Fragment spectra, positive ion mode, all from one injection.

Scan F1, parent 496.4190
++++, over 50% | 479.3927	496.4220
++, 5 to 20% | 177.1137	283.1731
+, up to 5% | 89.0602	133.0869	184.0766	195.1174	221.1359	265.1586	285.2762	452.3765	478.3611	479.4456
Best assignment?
Likely formula C26H54O7 ([M+NH4]+, ion C26H58NO7+). Likely class: Organooxygen compounds. A better scan would help confirm this. Estimated probability 0.92. Retention time: 2.6 min.
Peak formulas, by exact mass: 496.4220 = precursor; 479.3927 = C26H55O7+ (NH3 lost)
Chance of each structure for C26H54O7 [M+NH4]+: 3,6,9,12,15,18-Hexaoxadotriacontan-1-ol, CCCCCCCCCCCCCCOCCOCCOCCOCCOCCOCCO: 30%; CCCCCCCCCCCCC(C)OCCOCCOCCOCCOCCOCCO (in silico): 6%; other: 64%

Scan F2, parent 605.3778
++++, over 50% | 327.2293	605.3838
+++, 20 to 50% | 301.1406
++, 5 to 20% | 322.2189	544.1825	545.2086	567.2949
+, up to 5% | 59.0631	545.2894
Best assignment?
Best ion formula, uncertain: C31H58O9P+. This ion alone may not settle the call. Estimated probability 0.52. Retention time: 2.5 min.
Peak formulas, by exact mass: 605.3838 = precursor; 327.2293 = C15H36O5P+; 301.1406 = C11H26O7P+

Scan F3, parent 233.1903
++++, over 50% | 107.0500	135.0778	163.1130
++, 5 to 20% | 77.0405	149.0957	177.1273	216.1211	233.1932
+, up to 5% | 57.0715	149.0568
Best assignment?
Ion formula C16H25O+; adduct and structure open. A better scan would help confirm this. Retention time: 2.8 min.

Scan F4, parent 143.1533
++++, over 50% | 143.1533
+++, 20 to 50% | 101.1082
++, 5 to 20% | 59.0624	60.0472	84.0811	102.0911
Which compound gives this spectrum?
Best ion formula, uncertain: C8H19N2+. This spectrum alone may not be enough to confirm it. Retention time: 2.8 min.

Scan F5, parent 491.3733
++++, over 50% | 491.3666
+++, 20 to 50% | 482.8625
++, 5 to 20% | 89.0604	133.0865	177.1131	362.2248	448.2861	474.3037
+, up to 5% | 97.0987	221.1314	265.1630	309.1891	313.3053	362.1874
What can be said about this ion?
Small ions: 133.0865 C6H13O3+, 89.0604 C4H9O2+. Retention time: 2.9 min.

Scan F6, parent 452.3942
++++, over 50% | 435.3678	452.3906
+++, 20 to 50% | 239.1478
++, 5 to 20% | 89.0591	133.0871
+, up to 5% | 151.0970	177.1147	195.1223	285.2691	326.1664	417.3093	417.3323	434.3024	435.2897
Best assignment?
Losses from the precursor: NH3 to 435.3678. Small ions: 89.0591 C4H9O2+. Retention time: 2.6 min.

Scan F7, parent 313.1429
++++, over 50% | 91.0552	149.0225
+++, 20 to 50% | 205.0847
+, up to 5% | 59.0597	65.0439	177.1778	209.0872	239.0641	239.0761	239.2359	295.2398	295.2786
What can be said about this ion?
[M+H]+ of C19H20O4; probably Benzyl butyl phthalate, CCCCOC(=O)c1ccccc1C(=O)OCc1ccccc1 or a near isomer. A better scan would help confirm this. Estimated probability 0.85. Retention time: 2.8 min.
Peak formulas, by exact mass: 205.0847 = C12H13O3+; 149.0225 = C8H5O3+
Chance of each structure for C19H20O4 [M+H]+: Benzyl butyl phthalate, CCCCOC(=O)c1ccccc1C(=O)OCc1ccccc1: 85%; other: 15%

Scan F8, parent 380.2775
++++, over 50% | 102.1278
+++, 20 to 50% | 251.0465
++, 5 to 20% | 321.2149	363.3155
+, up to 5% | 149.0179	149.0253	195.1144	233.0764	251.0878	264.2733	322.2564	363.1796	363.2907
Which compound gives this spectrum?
Tentative formulas, best first: C22H38NO4+ (score 0.14, explains 28%). Small ions: 102.1278 C6H16N+. Retention time: 2.6 min.

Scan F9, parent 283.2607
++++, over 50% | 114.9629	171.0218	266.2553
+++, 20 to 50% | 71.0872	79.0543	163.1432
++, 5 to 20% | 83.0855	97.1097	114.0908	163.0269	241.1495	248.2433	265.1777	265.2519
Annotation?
Best ion formula, uncertain: C18H35O2+. A better scan would help confirm this. Retention time: 2.7 min.

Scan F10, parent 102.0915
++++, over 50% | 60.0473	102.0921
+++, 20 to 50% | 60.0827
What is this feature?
Best ion formula, uncertain: C5H12NO+. Retention time: 2.6 min.

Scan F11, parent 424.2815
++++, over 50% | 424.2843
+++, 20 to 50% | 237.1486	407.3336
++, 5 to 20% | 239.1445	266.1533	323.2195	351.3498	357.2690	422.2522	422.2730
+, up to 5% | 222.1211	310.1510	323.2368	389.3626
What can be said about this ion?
Best ion formula, uncertain: C27H38NO3+. A better scan would help confirm this. Retention time: 3.0 min.

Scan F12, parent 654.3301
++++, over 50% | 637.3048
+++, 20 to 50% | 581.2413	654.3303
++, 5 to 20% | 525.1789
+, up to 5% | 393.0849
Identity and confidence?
Tentatively CC(C)(C)c1ccc(OP2(=O)OCC3(CO2)COP(=O)(Oc2ccc(C(C)(C)C)cc2C(C)(C)C)OC3)c(C(C)(C)C)c1 (C33H50O8P2, [M+NH4]+). Estimated probability 0.63. Retention time: 2.6 min.
Peak formulas, by exact mass: 654.3303 = precursor; 637.3048 = C33H51O8P2+ (NH3 lost); 581.2413 = C29H43O8P2+ (C4H11N lost); 525.1789 = C25H35O8P2+
Chance of each structure for C33H50O8P2 [M+NH4]+: CC(C)(C)c1ccc(OP2(=O)OCC3(CO2)COP(=O)(Oc2ccc(C(C)(C)C)cc2C(C)(C)C)OC3)c(C(C)(C)C)c1: 63%; other: 37%

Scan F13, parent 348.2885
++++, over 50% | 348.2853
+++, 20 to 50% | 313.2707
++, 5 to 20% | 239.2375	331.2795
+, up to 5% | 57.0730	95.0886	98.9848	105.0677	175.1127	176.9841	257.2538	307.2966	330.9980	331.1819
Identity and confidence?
Best ion formula, uncertain: C20H39NNaO2+. This ion alone may not settle the call. Retention time: 2.5 min.

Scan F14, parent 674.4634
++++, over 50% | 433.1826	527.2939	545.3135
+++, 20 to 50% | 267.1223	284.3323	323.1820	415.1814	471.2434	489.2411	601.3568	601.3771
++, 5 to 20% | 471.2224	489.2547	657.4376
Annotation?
Best ion formula, uncertain: C39H64NO8+. A better scan would help confirm this. Retention time: 2.7 min.

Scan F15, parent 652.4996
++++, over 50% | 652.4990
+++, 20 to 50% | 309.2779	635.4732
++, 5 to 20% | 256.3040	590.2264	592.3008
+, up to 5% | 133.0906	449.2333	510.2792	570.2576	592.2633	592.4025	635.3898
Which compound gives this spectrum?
Likely formula C34H66O10 ([M+NH4]+, ion C34H70NO10+). A better scan would help confirm this. Estimated probability 0.92. Retention time: 2.9 min.
Peak formulas, by exact mass: 652.4990 = precursor; 635.4732 = C34H67O10+ (NH3 lost); 309.2779 = C20H37O2+
Chance of each structure for C34H66O10 [M+NH4]+: CCCCCCCCC=CCCCCCCCC(=O)OCCOCCOCCOCCOCCOCCOCCOCCO: 42%; other: 58%

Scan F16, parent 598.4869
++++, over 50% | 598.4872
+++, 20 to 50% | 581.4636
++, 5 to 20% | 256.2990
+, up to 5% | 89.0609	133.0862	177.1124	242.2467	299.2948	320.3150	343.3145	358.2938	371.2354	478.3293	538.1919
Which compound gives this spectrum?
Best ion formula, uncertain: C31H68NO9+. Estimated probability 0.81. Retention time: 2.9 min.
Peak formulas, by exact mass: 598.4872 = precursor; 581.4636 = C31H65O9+ (NH3 lost); 299.2948 = C19H39O2+; 256.2990 = C17H38N+; 242.2467 = C15H32NO+

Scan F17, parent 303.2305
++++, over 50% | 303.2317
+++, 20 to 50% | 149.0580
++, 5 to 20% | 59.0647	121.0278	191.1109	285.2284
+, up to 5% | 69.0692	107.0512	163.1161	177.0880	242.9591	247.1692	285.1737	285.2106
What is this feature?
Best ion formula, uncertain: C20H31O2+. A better scan would help confirm this. Retention time: 2.7 min.

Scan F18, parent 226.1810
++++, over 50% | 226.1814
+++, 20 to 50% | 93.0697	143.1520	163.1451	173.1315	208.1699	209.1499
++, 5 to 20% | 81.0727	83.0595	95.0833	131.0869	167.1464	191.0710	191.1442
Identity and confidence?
Ion formula C13H24NO2+; adduct and structure open. A better scan would help confirm this. Retention time: 3.1 min.

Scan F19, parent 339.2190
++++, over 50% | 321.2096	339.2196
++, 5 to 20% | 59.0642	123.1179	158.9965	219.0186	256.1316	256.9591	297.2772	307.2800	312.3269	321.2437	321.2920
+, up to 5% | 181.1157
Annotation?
Tentative formulas, best first: C18H32N2O2P+ (score 0.12, explains 20%). Losses from the precursor: H2O to 321.2096. Retention time: 2.5 min.

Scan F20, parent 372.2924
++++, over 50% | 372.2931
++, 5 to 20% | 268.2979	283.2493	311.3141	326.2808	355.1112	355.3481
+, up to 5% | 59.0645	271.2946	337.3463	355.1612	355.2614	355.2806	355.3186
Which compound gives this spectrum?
No annotation. Retention time: 2.7 min.

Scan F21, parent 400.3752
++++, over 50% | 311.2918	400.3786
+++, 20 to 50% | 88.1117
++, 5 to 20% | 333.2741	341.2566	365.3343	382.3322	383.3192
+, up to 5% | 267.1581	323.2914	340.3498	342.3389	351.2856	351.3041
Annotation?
Best ion formula, uncertain: C24H50NO3+. A better scan would help confirm this. Retention time: 2.7 min.

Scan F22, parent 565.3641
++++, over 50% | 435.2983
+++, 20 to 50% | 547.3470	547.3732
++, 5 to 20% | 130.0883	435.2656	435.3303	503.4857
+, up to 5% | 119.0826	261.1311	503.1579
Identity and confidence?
Likely formula C31H52N2O5S ([M+H]+, ion C31H53N2O5S+). A better scan would help confirm this. Estimated probability 0.86. Retention time: 2.6 min.
Peak formulas, by exact mass: 435.3303 = C27H47O2S+; 435.2983 = C28H39N2O2+; 435.2656 = C24H39N2O3S+; 261.1311 = C16H21OS+

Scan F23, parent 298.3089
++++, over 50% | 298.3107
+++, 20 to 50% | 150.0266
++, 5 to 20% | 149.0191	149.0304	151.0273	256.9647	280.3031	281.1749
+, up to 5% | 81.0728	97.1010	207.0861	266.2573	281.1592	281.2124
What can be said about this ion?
Best ion formula, uncertain: C19H40NO+. A better scan would help confirm this. Retention time: 2.8 min.

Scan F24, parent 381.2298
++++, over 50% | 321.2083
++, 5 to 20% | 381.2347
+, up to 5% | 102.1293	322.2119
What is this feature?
Tentative formulas, best first: C18H37O6S+ (score 0.17, explains 62%). Losses from the precursor: C2H4O2 to 321.2083. Retention time: 2.5 min.

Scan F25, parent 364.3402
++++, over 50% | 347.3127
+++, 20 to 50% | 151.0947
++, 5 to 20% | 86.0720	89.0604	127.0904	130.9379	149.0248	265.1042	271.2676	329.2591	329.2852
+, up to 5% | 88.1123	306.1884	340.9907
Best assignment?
Ion formula C20H46NO4+; adduct and structure open. A better scan would help confirm this. Retention time: 2.7 min.

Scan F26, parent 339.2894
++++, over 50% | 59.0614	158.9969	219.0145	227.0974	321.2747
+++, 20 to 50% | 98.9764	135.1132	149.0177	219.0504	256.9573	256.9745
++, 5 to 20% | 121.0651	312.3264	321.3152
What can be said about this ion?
Small ions: 121.0651 C8H9O+. Retention time: 2.9 min.

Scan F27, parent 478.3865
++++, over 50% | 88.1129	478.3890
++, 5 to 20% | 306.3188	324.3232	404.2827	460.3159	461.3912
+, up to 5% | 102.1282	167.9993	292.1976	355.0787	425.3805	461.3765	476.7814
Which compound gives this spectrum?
Ion formula C29H52NO4+; adduct and structure open. A better scan would help confirm this. Estimated probability 0.95. Retention time: 2.6 min.
Peak formulas, by exact mass: 478.3890 = precursor; 102.1282 = C6H16N+; 88.1129 = C5H14N+

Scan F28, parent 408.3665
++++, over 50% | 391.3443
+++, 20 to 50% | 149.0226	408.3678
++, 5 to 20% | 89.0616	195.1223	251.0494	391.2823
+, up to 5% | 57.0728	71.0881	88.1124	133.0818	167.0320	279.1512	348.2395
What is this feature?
Ion formula C22H50NO5+; adduct and structure open. A better scan would help confirm this. Retention time: 2.8 min.

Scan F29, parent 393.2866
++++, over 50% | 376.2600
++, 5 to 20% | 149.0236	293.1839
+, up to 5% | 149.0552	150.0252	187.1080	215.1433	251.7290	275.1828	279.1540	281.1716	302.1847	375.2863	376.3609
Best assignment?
Tentative formulas, best first: C21H37N4O3+ (score 0.70, explains 43%). The first would be C21H36N4O3 as [M+H]+. If C21H37N4O3+: fragment formulas: 376.2600 C21H34N3O3+, 149.0236 C8H5O3+. Losses from the precursor: NH3 to 376.2600. Retention time: 2.4 min.

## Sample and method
Organism: Mus musculus
Sample metadata: treatment: control diet; strain: C57BL/6; material: dorsal root ganglia; time: 16 weeks of age
Project: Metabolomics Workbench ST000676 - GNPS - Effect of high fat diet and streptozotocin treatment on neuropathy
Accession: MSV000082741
